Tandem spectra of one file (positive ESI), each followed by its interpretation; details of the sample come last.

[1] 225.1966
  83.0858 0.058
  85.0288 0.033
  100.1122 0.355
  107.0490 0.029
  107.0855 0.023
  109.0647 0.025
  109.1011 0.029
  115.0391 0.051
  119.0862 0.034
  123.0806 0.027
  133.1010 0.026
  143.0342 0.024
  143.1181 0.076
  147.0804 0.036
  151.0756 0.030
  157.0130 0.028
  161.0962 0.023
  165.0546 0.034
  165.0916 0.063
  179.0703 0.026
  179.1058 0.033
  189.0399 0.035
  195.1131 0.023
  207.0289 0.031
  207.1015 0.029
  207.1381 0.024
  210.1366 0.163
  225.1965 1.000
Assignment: Tentatively Dicyclohexylurea, O=C(NC1CCCCC1)NC1CCCCC1 or a related isomer (C13H24N2O, [M+H]+). This scan alone may not settle the call. Eluted at 0.8 min.
Chance of each structure for C13H24N2O [M+H]+: Dicyclohexylurea, O=C(NC1CCCCC1)NC1CCCCC1 0.17 | not listed 0.83
Peak formulas, by exact mass: m/z 225.1965 precursor | m/z 143.1181 C7H15N2O+ | m/z 133.1010 C10H13+ | m/z 123.0806 C8H11O+ | m/z 119.0862 C9H11+ | m/z 109.1011 C8H13+ | m/z 109.0647 C7H9O+ | m/z 107.0855 C8H11+ | m/z 107.0490 C7H7O+ | m/z 100.1122 C6H14N+ | m/z 83.0858 C6H11+

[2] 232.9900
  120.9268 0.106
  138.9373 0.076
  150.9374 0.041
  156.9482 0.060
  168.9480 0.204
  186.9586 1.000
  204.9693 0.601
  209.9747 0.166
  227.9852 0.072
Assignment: Reads as inorganic or metal-containing ion. Eluted at 0.7 min.

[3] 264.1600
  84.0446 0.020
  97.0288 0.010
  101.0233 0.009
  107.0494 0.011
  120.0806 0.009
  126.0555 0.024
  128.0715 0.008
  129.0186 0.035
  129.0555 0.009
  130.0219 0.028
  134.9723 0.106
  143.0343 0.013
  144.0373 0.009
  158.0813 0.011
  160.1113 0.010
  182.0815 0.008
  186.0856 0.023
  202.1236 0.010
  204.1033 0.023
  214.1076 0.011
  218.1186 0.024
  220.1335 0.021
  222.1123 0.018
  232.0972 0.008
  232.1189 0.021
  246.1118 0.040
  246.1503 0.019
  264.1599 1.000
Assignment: Tentative composition C15H22NO3+. This scan alone may not settle the call. Eluted at 0.7 min.

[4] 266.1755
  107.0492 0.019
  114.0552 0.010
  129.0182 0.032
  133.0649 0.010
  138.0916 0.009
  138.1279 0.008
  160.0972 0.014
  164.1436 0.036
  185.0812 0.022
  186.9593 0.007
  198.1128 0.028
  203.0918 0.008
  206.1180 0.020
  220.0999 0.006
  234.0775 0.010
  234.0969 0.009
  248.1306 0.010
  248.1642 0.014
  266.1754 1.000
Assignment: Tentative composition C15H24NO3+. Eluted at 0.7 min.
Peak formulas, by exact mass: m/z 266.1754 precursor | m/z 248.1642 C15H22NO2+ | m/z 206.1180 C12H16NO2+ | m/z 198.1128 C10H16NO3+ | m/z 164.1436 C11H18N+ | m/z 160.0972 C7H14NO3+ | m/z 138.1279 C9H16N+ | m/z 138.0916 C8H12NO+ | m/z 133.0649 C9H9O+ | m/z 114.0552 C5H8NO2+ | m/z 107.0492 C7H7O+

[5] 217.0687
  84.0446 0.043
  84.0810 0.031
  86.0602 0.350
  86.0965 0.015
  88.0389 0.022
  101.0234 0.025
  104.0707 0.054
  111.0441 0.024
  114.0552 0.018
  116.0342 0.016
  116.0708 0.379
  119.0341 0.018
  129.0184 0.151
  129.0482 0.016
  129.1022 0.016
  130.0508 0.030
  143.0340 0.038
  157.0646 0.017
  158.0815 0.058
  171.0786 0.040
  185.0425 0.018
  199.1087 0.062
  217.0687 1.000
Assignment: Tentative composition C7H14NaO6+. This scan alone may not settle the call. Eluted at 0.8 min.

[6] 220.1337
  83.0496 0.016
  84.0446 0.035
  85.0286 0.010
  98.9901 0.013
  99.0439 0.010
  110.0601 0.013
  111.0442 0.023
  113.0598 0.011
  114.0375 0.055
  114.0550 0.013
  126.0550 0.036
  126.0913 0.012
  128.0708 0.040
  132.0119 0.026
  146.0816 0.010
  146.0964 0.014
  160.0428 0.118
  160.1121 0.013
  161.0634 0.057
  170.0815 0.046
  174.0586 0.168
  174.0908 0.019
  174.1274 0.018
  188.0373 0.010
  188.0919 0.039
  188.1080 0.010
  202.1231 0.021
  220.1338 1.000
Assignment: Tentative composition C13H18NO2+. Eluted at 0.7 min.

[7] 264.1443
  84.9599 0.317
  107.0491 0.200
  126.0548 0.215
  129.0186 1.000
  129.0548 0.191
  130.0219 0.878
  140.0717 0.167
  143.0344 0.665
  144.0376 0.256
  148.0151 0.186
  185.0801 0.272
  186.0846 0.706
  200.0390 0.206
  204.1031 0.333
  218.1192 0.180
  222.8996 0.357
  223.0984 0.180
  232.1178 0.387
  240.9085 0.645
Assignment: The ion is C11H22NO6+. This scan alone may not settle the call. Eluted at 0.8 min.

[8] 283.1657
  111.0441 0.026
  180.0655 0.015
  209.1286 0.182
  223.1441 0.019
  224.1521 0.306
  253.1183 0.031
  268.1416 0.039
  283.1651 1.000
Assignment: Tentative composition C14H23N2O4+. Eluted at 0.7 min.
Peak formulas, by exact mass: m/z 283.1651 precursor | m/z 268.1416 C13H20N2O4+• | m/z 253.1183 C12H17N2O4+ | m/z 224.1521 C12H20N2O2+• | m/z 223.1441 C12H19N2O2+ | m/z 209.1286 C11H17N2O2+ | m/z 180.0655 C9H10NO3+ | m/z 111.0441 C6H7O2+

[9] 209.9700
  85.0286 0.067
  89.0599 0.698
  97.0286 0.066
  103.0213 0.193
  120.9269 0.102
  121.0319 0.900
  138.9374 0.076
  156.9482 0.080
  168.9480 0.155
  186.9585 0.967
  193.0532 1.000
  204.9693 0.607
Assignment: Unknown. Eluted at 0.7 min.

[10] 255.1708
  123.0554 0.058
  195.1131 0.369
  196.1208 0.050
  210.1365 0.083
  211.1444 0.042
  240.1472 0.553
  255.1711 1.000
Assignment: Tentative composition C13H23N2O3+. Eluted at 0.7 min.
Peak formulas, by exact mass: m/z 255.1711 precursor | m/z 240.1472 C12H20N2O3+• | m/z 211.1444 C11H19N2O2+ | m/z 210.1365 C11H18N2O2+• | m/z 195.1131 C10H15N2O2+ | m/z 123.0554 C6H7N2O+

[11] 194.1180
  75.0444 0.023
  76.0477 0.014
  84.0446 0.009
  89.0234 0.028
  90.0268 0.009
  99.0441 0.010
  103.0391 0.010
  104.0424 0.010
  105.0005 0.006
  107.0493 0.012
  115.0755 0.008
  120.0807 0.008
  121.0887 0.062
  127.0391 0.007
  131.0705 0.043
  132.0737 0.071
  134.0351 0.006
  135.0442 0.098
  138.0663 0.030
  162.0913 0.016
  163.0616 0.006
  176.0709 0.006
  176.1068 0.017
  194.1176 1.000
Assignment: Likely formula C11H15NO2 ([M+H]+, ion C11H16NO2+). Eluted at 0.7 min.
Peak formulas, by exact mass: m/z 194.1176 precursor | m/z 176.1068 C11H14NO+ | m/z 162.0913 C10H12NO+ | m/z 135.0442 C8H7O2+ | m/z 121.0887 C8H11N+• | m/z 120.0807 C8H10N+ | m/z 115.0755 C6H11O2+ | m/z 107.0493 C7H7O+ | m/z 99.0441 C5H7O2+ | m/z 84.0446 C4H6NO+ | m/z 75.0444 C3H7O2+

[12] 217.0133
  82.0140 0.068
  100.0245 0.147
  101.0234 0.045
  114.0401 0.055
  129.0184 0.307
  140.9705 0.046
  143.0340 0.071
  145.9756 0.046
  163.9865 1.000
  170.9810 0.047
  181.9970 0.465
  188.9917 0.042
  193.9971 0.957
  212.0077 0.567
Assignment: By mass alone: 143.0340 C6H7O4+. Eluted at 0.7 min.

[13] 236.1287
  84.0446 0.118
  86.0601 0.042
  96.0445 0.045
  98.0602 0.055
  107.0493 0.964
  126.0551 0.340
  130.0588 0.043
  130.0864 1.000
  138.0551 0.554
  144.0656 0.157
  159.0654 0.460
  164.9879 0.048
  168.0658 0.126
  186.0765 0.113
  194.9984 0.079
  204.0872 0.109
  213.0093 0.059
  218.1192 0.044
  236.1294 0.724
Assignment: Likely formula C13H17NO3 ([M+H]+, ion C13H18NO3+). Eluted at 0.7 min.
Peak formulas, by exact mass: m/z 236.1294 precursor | m/z 168.0658 C8H10NO3+ | m/z 144.0656 C6H10NO3+ | m/z 138.0551 C7H8NO2+ | m/z 130.0864 C6H12NO2+ | m/z 126.0551 C6H8NO2+ | m/z 107.0493 C7H7O+ | m/z 98.0602 C5H8NO+ | m/z 96.0445 C5H6NO+ | m/z 86.0601 C4H8NO+ | m/z 84.0446 C4H6NO+

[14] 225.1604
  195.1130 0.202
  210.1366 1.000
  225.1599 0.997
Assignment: Tentative composition C12H21N2O2+. Eluted at 0.7 min.
Peak formulas, by exact mass: m/z 225.1599 precursor | m/z 210.1366 C11H18N2O2+• | m/z 195.1130 C10H15N2O2+

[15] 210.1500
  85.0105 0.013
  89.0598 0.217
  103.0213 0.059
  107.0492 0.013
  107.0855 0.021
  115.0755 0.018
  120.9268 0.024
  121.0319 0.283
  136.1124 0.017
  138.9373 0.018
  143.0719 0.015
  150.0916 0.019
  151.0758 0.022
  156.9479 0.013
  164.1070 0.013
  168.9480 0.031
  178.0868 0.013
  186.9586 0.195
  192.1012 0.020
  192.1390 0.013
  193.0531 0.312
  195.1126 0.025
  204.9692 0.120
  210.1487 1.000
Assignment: By mass alone: 151.0758 C9H11O2+, 150.0916 C9H12NO+, 136.1124 C9H14N+, 115.0755 C6H11O2+, 107.0855 C8H11+, 89.0598 C4H9O2+. Commonly read as 89.0598 (polyethylene glycol unit), though other structures fit. Eluted at 0.7 min.

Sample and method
Source given for the study: environmental samples
Acquired on: Q Exactive
Preparation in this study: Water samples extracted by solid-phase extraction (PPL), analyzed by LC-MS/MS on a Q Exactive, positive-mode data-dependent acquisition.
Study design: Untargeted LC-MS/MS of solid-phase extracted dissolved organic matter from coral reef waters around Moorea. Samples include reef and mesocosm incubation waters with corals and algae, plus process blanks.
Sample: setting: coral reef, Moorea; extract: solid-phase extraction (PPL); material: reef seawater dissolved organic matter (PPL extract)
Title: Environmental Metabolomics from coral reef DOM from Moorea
